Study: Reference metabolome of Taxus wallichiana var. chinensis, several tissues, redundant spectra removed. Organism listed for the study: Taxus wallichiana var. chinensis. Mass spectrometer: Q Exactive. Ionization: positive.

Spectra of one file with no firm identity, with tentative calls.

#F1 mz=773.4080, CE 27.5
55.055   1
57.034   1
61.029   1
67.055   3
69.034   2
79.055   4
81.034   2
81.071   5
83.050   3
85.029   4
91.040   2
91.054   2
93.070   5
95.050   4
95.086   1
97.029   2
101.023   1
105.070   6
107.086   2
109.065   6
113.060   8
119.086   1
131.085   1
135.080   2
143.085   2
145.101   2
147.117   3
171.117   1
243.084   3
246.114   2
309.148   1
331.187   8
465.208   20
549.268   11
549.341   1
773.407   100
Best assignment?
Tentative composition C40H62NaO13+. Estimated probability 0.56.
Peak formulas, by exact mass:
  55.055 C4H7+
  57.034 C3H5O+
  61.029 C2H5O2+
  67.055 C5H7+
  69.034 C4H5O+
  79.055 C6H7+
  81.034 C5H5O+
  81.071 C6H9+
  83.050 C5H7O+
  85.029 C4H5O2+
  91.040 C3H7O3+
  91.054 C7H7+
  93.070 C7H9+
  95.050 C6H7O+
  95.086 C7H11+
  97.029 C5H5O2+
  101.023 C4H5O3+
  105.070 C8H9+
  107.086 C8H11+
  109.065 C7H9O+
  113.060 C6H9O2+
  119.086 C9H11+
  131.085 C10H11+
  135.080 C9H11O+
  143.085 C11H11+
  145.101 C11H13+
  147.117 C11H15+
  171.117 C13H15+
  243.084 C9H16NaO6+
  549.268 C27H42NaO10+
  549.341 C29H50NaO8+
  773.407 precursor

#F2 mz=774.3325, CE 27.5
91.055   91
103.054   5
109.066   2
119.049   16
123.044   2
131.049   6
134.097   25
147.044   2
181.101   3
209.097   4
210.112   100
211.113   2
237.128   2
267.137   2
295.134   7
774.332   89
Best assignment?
Low-mass fragments fit 134.097 C9H12N+, 103.054 C8H7+, 91.055 C7H7+. Often a marker: 91.055 (benzyl or tropylium); isomers are possible.

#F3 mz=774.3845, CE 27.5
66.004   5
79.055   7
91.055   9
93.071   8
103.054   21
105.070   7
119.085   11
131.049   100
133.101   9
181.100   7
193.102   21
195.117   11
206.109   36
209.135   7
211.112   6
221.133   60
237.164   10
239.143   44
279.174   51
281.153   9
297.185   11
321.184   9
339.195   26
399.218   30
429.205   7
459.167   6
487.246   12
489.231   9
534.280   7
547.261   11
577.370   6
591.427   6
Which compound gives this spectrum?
Low-mass fragments fit 133.101 C10H13+, 119.085 C9H11+, 105.070 C8H9+, 103.054 C8H7+.

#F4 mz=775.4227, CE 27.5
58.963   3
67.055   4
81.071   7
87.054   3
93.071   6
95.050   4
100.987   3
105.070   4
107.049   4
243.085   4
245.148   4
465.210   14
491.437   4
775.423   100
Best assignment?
Low-mass fragments fit 107.049 C7H7O+, 105.070 C8H9+, 95.050 C6H7O+.

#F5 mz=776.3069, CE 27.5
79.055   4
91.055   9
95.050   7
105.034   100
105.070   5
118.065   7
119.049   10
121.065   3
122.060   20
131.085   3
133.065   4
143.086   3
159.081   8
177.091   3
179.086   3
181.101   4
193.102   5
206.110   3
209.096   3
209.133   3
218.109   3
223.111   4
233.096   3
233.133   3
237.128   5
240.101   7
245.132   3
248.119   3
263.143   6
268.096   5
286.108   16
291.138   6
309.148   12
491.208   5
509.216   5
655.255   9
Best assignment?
Tentative composition C45H46NO11+. Estimated probability 0.74.
Chance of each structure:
  CC(=O)OC1C2=C(C)C(OC(=O)C(O)C(NC(=O)c3ccccc3)c3ccccc3)CC(O)(C(OC(=O)c3ccccc3)c3ccccc3C1OC(C)=O)C2(C)C as [M+H]+: 0.14
  C=C1C2=CC(=O)C3(C)C(O)CC4OCC4(OC(C)=O)C3C(OC(=O)c3ccccc3)C(O)(CC1OC(=O)C(O)C(NC(=O)c1ccccc1)c1ccccc1)C2(C)C as [M+H-H2O]+: 0.07
  not listed: 0.79
Peak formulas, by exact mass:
  91.055 C7H7+
  95.050 C6H7O+
  105.034 C7H5O+
  105.070 C8H9+
  118.065 C8H8N+
  119.049 C8H7O+
  122.060 C7H8NO+
  133.065 C9H9O+
  159.081 C11H11O+
  193.102 C15H13+
  223.111 C16H15O+
  237.128 C17H17O+
  263.143 C19H19O+
  268.096 C16H14NO3+
  286.108 C16H16NO4+
  291.138 C20H19O2+
  309.148 C20H21O3+
  491.208 C29H31O7+
  655.255 C38H39O10+

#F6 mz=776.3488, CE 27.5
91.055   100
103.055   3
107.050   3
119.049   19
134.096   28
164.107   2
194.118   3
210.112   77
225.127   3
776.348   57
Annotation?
Tentative composition C39H54NO15+. Estimated probability 0.87.
Peak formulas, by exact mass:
  91.055 C7H7+
  119.049 C8H7O+
  134.096 C9H12N+
  210.112 C11H16NO3+
  776.348 precursor

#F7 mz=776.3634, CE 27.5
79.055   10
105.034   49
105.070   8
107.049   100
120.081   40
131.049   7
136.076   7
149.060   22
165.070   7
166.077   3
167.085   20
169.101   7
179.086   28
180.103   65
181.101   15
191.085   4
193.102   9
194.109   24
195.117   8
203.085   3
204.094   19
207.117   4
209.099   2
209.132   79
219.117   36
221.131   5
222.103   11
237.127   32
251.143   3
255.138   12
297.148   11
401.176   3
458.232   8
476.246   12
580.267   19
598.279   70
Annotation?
C43H54NO12+; most likely C43H53NO12 as [M+H]+. No structure assigned. Estimated probability 0.79.
Peak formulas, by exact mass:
  79.055 C6H7+
  105.034 C7H5O+
  105.070 C8H9+
  107.049 C7H7O+
  120.081 C8H10N+
  131.049 C9H7O+
  136.076 C8H10NO+
  149.060 C9H9O2+
  165.070 C13H9+
  167.085 C13H11+
  169.101 C13H13+
  179.086 C14H11+
  180.103 C10H14NO2+
  181.101 C14H13+
  193.102 C15H13+
  194.109 C15H14+•
  195.117 C15H15+
  204.094 C16H12+•
  209.132 C16H17+
  219.117 C17H15+
  222.103 C16H14O+•
  237.127 C17H17O+
  255.138 C17H19O2+
  297.148 C19H21O3+
  458.232 C29H32NO4+
  580.267 C33H40O9+•
  598.279 C36H40NO7+

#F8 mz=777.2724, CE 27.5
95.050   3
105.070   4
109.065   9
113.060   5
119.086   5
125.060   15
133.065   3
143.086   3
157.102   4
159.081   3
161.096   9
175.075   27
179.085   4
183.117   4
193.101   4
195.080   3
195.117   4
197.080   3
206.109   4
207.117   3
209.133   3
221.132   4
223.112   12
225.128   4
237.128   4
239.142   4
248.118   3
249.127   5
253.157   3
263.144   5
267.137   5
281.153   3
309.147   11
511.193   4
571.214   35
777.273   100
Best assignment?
Low-mass fragments fit 157.102 C12H13+, 143.086 C11H11+, 125.060 C7H9O2+, 119.086 C9H11+, 113.060 C6H9O2+, 105.070 C8H9+, 95.050 C6H7O+.

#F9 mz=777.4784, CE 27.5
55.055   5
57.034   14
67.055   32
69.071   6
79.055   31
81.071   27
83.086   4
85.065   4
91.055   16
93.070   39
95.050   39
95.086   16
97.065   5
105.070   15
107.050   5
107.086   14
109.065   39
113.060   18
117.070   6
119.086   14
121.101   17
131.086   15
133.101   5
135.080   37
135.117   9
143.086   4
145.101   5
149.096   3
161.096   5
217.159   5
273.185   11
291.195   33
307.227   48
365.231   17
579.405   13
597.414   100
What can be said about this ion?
Tentative composition C43H69O12+. Estimated probability 0.81.
Peak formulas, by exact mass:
  55.055 C4H7+
  57.034 C3H5O+
  67.055 C5H7+
  69.071 C5H9+
  79.055 C6H7+
  81.071 C6H9+
  85.065 C5H9O+
  91.055 C7H7+
  93.070 C7H9+
  95.050 C6H7O+
  95.086 C7H11+
  97.065 C6H9O+
  105.070 C8H9+
  107.050 C7H7O+
  107.086 C8H11+
  109.065 C7H9O+
  113.060 C6H9O2+
  117.070 C9H9+
  119.086 C9H11+
  121.101 C9H13+
  131.086 C10H11+
  133.101 C10H13+
  135.080 C9H11O+
  135.117 C10H15+
  143.086 C11H11+
  145.101 C11H13+
  161.096 C11H13O+
  217.159 C15H21O+
  273.185 C18H25O2+
  291.195 C18H27O3+
  307.227 C19H31O3+
  579.405 C37H55O5+
  597.414 C37H57O6+

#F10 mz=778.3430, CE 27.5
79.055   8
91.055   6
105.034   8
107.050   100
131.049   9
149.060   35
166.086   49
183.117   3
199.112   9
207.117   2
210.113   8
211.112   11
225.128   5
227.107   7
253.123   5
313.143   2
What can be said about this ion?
Low-mass fragments fit 166.086 C9H12NO2+, 107.050 C7H7O+, 91.055 C7H7+.

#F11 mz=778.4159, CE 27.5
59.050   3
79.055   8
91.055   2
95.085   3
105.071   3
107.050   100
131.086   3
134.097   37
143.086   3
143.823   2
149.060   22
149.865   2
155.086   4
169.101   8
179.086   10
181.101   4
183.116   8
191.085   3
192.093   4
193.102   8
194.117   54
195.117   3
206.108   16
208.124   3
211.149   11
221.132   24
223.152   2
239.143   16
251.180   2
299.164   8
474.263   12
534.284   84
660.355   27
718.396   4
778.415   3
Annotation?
Low-mass fragments fit 169.101 C13H13+, 134.097 C9H12N+, 107.050 C7H7O+.

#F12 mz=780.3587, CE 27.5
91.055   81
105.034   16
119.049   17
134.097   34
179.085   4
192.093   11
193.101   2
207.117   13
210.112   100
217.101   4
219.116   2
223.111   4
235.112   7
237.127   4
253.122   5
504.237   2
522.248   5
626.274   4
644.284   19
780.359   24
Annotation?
Low-mass fragments fit 134.097 C9H12N+, 91.055 C7H7+. Often a marker: 91.055 (benzyl or tropylium); isomers are possible.

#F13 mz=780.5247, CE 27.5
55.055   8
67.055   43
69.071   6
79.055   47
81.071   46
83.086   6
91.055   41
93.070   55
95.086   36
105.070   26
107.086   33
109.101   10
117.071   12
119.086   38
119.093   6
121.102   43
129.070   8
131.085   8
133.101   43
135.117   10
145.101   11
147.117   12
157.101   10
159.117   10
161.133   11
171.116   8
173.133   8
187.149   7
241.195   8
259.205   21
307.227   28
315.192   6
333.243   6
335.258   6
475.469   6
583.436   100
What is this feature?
Low-mass fragments fit 173.133 C13H17+, 161.133 C12H17+, 159.117 C12H15+, 157.101 C12H13+, 147.117 C11H15+, 145.101 C11H13+, 135.117 C10H15+, 133.101 C10H13+, 131.085 C10H11+, 129.070 C10H9+, 121.102 C9H13+, 119.086 C9H11+, 109.101 C8H13+, 107.086 C8H11+, 105.070 C8H9+, 95.086 C7H11+, 93.070 C7H9+, 91.055 C7H7+, 83.086 C6H11+. Often a marker: 91.055 (benzyl or tropylium); isomers are possible.

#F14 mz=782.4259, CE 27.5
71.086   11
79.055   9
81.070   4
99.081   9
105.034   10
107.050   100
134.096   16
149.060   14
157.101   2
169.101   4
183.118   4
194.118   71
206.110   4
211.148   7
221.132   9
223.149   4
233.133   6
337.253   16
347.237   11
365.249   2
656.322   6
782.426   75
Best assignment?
Low-mass fragments fit 134.096 C9H12N+, 107.050 C7H7O+.

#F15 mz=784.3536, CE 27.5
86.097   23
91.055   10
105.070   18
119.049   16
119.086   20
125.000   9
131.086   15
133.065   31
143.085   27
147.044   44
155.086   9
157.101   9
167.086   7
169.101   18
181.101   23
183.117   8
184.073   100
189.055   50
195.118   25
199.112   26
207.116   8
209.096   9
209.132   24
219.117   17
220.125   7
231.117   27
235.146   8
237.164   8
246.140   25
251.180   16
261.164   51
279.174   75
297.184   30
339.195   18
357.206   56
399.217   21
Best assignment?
Low-mass fragments fit 167.086 C13H11+, 157.101 C12H13+, 155.086 C12H11+, 143.085 C11H11+, 131.086 C10H11+, 119.086 C9H11+, 105.070 C8H9+, 91.055 C7H7+, 86.097 C5H12N+.

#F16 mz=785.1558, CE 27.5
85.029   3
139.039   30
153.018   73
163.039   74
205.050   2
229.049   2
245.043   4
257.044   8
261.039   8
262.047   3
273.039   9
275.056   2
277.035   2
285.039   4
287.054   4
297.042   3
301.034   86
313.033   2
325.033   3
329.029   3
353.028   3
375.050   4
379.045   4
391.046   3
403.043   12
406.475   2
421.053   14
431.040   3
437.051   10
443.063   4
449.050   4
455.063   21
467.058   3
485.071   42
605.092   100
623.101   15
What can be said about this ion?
C36H33O20+; most likely C36H32O20 as [M+H]+. No structure assigned. Estimated probability 0.73.
Chance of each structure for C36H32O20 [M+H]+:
  Desgalloyl theaflavonin, O=c1c(OC2OC(CO)C(O)C(O)C2O)c(-c2cc(O)c(O)c(O)c2-c2c(C3Oc4cc(O)cc(O)c4CC3O)cc(O)c(O)c2O)oc2cc(O)cc(O)c12: 0.34
  not listed: 0.66
Peak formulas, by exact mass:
  139.039 C7H7O3+
  153.018 C7H5O4+
  163.039 C9H7O3+
  257.044 C14H9O5+
  261.039 C13H9O6+
  273.039 C14H9O6+
  301.034 C15H9O7+
  437.051 C22H13O10+
  449.050 C23H13O10+
  485.071 C23H17O12+
  605.092 C30H21O14+
